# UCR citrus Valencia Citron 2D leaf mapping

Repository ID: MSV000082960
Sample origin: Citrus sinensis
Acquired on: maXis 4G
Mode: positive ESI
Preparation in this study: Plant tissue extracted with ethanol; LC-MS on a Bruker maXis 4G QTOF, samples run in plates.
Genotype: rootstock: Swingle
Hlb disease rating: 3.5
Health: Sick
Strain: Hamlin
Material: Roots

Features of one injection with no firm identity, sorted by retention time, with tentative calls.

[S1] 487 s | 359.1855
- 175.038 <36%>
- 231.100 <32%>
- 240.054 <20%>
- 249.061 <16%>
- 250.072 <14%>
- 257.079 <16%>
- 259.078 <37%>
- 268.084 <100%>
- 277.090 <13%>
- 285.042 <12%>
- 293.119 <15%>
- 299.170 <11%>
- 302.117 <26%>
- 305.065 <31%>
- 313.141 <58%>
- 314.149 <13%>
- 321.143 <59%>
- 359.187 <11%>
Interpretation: Best ion formula, uncertain: C21H27O5+. This scan alone may not settle the call. Some main peaks are unassigned, so the spectrum may be mixed.

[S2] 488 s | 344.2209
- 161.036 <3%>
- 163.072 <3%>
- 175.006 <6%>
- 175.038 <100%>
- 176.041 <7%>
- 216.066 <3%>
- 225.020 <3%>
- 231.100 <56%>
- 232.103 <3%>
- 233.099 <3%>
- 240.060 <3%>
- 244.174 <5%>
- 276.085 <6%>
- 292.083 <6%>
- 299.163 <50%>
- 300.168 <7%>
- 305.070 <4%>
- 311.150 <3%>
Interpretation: The ion is C21H30NO3+. This scan alone may not settle the call. Confidence 0.92.
Peak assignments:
- 175.038: C10H7O3+ loss of C11H23N
- 231.100: C14H15O3+ loss of C7H15N
- 299.163: C19H23O3+ loss of C2H7N

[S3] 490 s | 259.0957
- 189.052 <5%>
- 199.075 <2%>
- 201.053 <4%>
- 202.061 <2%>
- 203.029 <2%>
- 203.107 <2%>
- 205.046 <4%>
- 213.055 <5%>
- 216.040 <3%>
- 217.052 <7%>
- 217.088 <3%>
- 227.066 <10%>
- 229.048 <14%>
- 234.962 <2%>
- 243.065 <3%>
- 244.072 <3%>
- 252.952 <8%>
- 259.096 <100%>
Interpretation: C15H15O4+; most likely C15H14O4 as [M+H]+. No structure assigned. Confidence 0.85.
Peak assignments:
- 189.052: C11H9O3+ loss of C4H6O
- 199.075: C13H11O2+ loss of C2H4O2
- 201.053: C12H9O3+ loss of C3H6O
- 203.107: C13H15O2+ loss of C2O2
- 213.055: C13H9O3+ loss of C2H6O
- 229.048: C13H9O4+ loss of C2H6
- 243.065: C14H11O4+ loss of CH4
- 259.096: C15H15O4+ (precursor)
Structure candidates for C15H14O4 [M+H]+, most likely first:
- Xanthoxyletin, COc1c2c(cc3oc(=O)ccc13)OC(C)(C)C=C2 0.24
- 5-Methoxyseselin, COc1cc2c(c3oc(=O)ccc13)C=CC(C)(C)O2 0.07
- something else 0.69

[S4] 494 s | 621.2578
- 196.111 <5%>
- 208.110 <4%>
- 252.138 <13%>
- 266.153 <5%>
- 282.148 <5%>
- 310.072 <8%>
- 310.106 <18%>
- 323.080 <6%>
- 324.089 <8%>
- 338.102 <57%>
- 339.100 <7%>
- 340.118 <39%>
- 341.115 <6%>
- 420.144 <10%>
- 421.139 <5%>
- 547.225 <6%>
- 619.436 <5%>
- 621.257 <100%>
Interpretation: Tentative formulas, best first: C37H37N2O7+ 0.13.

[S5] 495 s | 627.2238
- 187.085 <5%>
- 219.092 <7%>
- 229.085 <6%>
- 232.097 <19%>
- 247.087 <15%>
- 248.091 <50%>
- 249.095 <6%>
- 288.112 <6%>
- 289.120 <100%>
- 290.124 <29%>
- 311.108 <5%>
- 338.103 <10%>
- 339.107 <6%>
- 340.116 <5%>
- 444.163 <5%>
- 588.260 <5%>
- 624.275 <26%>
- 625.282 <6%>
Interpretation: Tentative formulas, best first: C24H39N2O17+ 0.16.

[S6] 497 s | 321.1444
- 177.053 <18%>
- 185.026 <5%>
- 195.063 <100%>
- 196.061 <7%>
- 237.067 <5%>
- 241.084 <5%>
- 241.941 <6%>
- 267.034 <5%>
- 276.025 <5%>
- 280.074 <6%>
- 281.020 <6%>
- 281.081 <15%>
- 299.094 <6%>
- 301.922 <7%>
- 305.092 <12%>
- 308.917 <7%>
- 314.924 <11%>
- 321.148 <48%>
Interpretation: Best ion formula, uncertain: C19H22NaO3+. This ion alone may not settle the call. Some main peaks are unassigned, so the spectrum may be mixed.

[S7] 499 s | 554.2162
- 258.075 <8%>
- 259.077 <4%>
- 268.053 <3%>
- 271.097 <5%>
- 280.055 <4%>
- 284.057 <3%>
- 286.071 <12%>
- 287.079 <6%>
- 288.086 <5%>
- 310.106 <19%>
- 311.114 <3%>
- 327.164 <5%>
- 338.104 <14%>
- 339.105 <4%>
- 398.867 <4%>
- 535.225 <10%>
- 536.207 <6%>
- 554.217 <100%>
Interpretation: Tentative formulas, best first: C25H36N3O9S+ 0.14. Neutral losses: H2O to 536.207.

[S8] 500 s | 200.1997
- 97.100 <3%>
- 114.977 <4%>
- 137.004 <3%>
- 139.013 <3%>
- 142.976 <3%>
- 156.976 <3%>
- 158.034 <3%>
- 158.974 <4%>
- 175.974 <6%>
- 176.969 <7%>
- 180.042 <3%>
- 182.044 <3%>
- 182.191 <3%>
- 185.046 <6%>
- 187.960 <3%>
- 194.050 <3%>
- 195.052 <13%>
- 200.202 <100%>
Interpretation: Best ion formula, uncertain: C12H26NO+. This scan alone may not settle the call.

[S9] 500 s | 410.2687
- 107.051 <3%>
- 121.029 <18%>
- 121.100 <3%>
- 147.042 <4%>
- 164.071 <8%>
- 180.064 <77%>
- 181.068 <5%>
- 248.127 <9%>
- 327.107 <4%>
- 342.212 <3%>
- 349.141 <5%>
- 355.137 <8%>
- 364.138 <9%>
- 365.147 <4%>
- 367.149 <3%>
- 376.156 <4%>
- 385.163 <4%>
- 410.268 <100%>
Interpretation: Tentative formulas, best first: C26H36NO3+ 0.53. If right, neutral C26H35NO3, [M+H]+. Assuming C26H36NO3+: peaks explained: 248.127 C14H18NO3+, 180.064 C9H10NO3+, 164.071 C9H10NO2+, 147.042 C9H7O2+, 121.100 C9H13+, 121.029 C7H5O2+.

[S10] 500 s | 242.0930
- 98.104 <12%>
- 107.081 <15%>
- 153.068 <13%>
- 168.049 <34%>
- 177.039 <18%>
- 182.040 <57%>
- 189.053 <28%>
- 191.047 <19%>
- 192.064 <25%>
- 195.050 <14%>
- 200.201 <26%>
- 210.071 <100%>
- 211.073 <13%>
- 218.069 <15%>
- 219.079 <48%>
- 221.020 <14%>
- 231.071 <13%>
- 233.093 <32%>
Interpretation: No confident match or formula.

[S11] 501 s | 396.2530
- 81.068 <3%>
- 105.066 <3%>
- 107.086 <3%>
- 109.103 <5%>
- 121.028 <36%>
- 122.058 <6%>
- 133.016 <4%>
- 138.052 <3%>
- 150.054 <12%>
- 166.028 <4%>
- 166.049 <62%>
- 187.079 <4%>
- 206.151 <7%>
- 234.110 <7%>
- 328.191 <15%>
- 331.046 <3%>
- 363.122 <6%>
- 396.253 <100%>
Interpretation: Best ion formula, uncertain: C25H34NO3+. Confidence 0.89.
Peak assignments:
- 81.068: C6H9+
- 107.086: C8H11+
- 121.028: C7H5O2+
- 122.058: C7H8NO+
- 150.054: C8H8NO2+
- 166.049: C8H8NO3+
- 234.110: C13H16NO3+ loss of C12H18
- 328.191: C20H26NO3+ loss of C5H8
- 396.253: C25H34NO3+ (precursor)

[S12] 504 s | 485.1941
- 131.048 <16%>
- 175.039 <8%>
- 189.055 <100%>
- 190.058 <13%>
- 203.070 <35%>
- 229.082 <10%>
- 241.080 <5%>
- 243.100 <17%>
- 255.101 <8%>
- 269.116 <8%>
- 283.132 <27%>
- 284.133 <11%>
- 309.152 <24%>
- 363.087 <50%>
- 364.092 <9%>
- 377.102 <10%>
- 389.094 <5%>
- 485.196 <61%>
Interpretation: C30H29O6+; most likely C30H28O6 as [M+H]+. No structure assigned. Class: Coumarins and derivatives. Confidence 0.88.
Peak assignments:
- 131.048: C9H7O+
- 175.039: C10H7O3+
- 189.055: C11H9O3+
- 203.070: C12H11O3+
- 243.100: C15H15O3+
- 255.101: C16H15O3+
- 269.116: C17H17O3+
- 283.132: C18H19O3+
- 363.087: C21H15O6+ loss of C9H14
- 377.102: C22H17O6+ loss of C8H12
- 485.196: C30H29O6+ (precursor)

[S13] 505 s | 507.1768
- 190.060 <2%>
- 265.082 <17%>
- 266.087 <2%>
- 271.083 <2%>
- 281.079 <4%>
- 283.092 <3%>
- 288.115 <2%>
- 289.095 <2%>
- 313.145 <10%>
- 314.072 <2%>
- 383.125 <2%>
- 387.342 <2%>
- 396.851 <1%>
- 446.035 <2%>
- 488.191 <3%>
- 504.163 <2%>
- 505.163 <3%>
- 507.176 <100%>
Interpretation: Best ion formula, uncertain: C30H28NaO6+. This scan alone may not settle the call. Confidence 0.81.
Peak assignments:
- 265.082: C15H14NaO3+
- 283.092: C15H16NaO4+
- 507.176: C30H28NaO6+ (precursor)

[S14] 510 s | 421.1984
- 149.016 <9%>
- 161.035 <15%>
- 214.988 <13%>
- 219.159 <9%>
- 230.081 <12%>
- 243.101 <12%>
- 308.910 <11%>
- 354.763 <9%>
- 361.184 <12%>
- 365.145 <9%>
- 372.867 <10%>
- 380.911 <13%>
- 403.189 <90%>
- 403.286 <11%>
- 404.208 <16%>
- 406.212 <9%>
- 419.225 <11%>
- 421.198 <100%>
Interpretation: Tentatively Beraprost, CC#CCC(C)C(O)C=CC1C(O)CC2Oc3c(CCCC(=O)O)cccc3C21 (C24H30O5, [M+Na]+). This scan alone may not settle the call. Confidence 0.53.
Peak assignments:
- 219.159: C11H23O4+
- 243.101: C15H15O3+ loss of C9H15NaO2
- 403.189: C24H28NaO4+ loss of H2O
- 421.198: C24H30NaO5+ (precursor)
Structure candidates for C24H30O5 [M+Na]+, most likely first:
- Beraprost, CC#CCC(C)C(O)C=CC1C(O)CC2Oc3c(CCCC(=O)O)cccc3C21 0.53
- something else 0.47

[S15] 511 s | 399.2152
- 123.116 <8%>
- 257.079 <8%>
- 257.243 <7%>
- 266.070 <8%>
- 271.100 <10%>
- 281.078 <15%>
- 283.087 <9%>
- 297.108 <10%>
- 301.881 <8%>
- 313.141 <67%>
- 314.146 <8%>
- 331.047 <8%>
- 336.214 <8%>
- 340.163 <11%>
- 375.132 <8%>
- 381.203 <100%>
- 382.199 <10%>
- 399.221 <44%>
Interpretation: Best ion formula, uncertain: C24H31O5+. This scan alone may not settle the call. Confidence 0.85.
Peak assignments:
- 123.116: C9H15+
- 257.079: C15H13O4+ loss of C9H18O
- 297.108: C18H17O4+ loss of C6H14O
- 313.141: C19H21O4+ loss of C5H10O
- 381.203: C24H29O4+ loss of H2O

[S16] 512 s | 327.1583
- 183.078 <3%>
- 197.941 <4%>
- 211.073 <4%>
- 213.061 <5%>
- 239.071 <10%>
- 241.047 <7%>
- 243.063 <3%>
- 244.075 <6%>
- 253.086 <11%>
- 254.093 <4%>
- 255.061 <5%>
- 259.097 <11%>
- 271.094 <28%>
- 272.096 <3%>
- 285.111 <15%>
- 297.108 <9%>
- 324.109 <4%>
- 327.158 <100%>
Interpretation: C20H23O4+; most likely C20H22O4 as [M+H]+. No structure assigned. Confidence 0.85.
Peak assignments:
- 183.078: C13H11O+ loss of C7H12O3
- 211.073: C14H11O2+ loss of C6H12O2
- 239.071: C15H11O3+ loss of C5H12O
- 241.047: C14H9O4+ loss of C6H14
- 243.063: C14H11O4+ loss of C6H12
- 253.086: C16H13O3+ loss of C4H10O
- 259.097: C15H15O4+ loss of C5H8
- 271.094: C16H15O4+ loss of C4H8
- 285.111: C17H17O4+ loss of C3H6
- 327.158: C20H23O4+ (precursor)
Structure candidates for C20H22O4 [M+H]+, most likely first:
- Dentatin, C=CC(C)(C)c1c2c(c(OC)c3ccc(=O)oc13)C=CC(C)(C)O2 0.46
- C=CCc1cc(O)c(O)c(-c2cc(CC=C)cc(OC)c2OC)c1 0.04
- C=CCc1cc(OC)c(O)cc1-c1cc(O)c(OC)cc1CC=C 0.04
- something else 0.46

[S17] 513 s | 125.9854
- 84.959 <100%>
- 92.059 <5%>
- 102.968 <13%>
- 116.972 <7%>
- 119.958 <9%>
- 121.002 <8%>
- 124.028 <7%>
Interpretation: Reads as calcium adduct ion (CaC3H4NO2+). Confidence 0.65.

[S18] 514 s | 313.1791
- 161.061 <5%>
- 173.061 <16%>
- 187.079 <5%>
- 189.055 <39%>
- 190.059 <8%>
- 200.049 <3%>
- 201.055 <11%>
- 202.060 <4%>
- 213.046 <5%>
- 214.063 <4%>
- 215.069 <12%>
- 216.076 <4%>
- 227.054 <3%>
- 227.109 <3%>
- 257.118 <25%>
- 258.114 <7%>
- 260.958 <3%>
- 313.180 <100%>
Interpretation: The ion is C20H25O3+. This scan alone may not settle the call. Confidence 0.92.
Peak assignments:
- 189.055: C11H9O3+ loss of C9H16
- 201.055: C12H9O3+ loss of C8H16
- 215.069: C13H11O3+ loss of C7H14
- 257.118: C16H17O3+ loss of C4H8
- 313.180: C20H25O3+ (precursor)

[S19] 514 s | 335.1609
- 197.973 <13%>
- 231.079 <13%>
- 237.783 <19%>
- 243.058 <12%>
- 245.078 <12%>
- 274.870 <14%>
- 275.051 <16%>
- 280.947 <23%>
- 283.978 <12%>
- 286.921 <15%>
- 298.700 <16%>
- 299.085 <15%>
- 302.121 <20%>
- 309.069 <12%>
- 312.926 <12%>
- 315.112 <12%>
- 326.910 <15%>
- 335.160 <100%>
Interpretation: The ion is C20H24NaO3+. This ion alone may not settle the call. Some main peaks are unassigned, so the spectrum may be mixed.

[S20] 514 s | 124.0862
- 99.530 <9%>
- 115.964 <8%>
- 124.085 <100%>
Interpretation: Best ion formula, uncertain: C6H10N3+. This scan alone may not settle the call.

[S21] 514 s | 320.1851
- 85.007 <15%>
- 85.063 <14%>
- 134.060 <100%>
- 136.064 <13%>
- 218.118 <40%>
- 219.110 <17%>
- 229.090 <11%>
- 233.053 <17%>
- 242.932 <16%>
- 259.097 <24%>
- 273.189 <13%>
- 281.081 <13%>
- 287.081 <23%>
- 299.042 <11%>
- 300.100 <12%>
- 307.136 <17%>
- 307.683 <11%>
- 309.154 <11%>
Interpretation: Best ion formula, uncertain: C18H26NO4+. This scan alone may not settle the call. Some main peaks are unassigned, so the spectrum may be mixed.

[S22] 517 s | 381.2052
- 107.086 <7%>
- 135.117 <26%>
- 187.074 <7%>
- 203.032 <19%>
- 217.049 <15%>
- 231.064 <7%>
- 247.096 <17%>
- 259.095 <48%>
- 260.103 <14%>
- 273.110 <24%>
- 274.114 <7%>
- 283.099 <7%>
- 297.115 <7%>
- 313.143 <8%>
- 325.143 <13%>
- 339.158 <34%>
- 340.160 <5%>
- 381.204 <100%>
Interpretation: C24H29O4+; most likely C24H28O4 as [M+H]+. No structure assigned. Confidence 0.73.
Peak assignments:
- 107.086: C8H11+
- 135.117: C10H15+
- 187.074: C12H11O2+ loss of C12H18O2
- 203.032: C11H7O4+ loss of C13H22
- 217.049: C12H9O4+ loss of C12H20
- 231.064: C13H11O4+ loss of C11H18
- 247.096: C14H15O4+ loss of C10H14
- 259.095: C15H15O4+ loss of C9H14
- 273.110: C16H17O4+ loss of C8H12
- 313.143: C19H21O4+ loss of C5H8
- 325.143: C20H21O4+ loss of C4H8
- 339.158: C21H23O4+ loss of C3H6
- 381.204: C24H29O4+ (precursor)
Structure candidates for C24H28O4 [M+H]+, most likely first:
- Kinocoumarin, C=CC(C)(C)C1=Cc2c(c(C(C)(C)C=C)c3oc(=O)ccc3c2O)OC1(C)C 0.08
- Clausarin, C=CC(C)(C)c1cc2c(O)c3c(c(C(C)(C)C=C)c2oc1=O)OC(C)(C)C=C3 0.06
- something else 0.86

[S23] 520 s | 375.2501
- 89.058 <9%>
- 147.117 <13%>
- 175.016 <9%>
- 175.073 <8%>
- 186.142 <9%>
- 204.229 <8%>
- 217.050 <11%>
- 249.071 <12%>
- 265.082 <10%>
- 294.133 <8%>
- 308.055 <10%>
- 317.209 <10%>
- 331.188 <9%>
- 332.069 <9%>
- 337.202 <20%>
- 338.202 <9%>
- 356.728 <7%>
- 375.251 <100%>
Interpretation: Best ion formula, uncertain: C21H36NaO4+. This ion alone may not settle the call.

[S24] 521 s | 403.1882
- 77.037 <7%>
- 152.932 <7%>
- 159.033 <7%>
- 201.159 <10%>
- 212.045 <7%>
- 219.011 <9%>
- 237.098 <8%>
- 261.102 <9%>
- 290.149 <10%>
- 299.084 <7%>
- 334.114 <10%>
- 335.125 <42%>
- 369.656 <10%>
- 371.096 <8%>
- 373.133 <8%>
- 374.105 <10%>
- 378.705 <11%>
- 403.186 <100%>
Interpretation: Best ion formula, uncertain: C24H28NaO4+. This ion alone may not settle the call.

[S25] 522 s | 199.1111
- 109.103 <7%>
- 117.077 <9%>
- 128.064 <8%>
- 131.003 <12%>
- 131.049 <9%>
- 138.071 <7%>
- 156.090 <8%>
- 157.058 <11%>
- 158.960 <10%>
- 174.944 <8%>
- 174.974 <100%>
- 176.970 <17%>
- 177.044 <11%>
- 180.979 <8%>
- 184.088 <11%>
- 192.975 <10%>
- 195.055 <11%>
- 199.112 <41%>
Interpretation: The ion is C14H15O+. This scan alone may not settle the call. Some main peaks are unassigned, so the spectrum may be mixed.
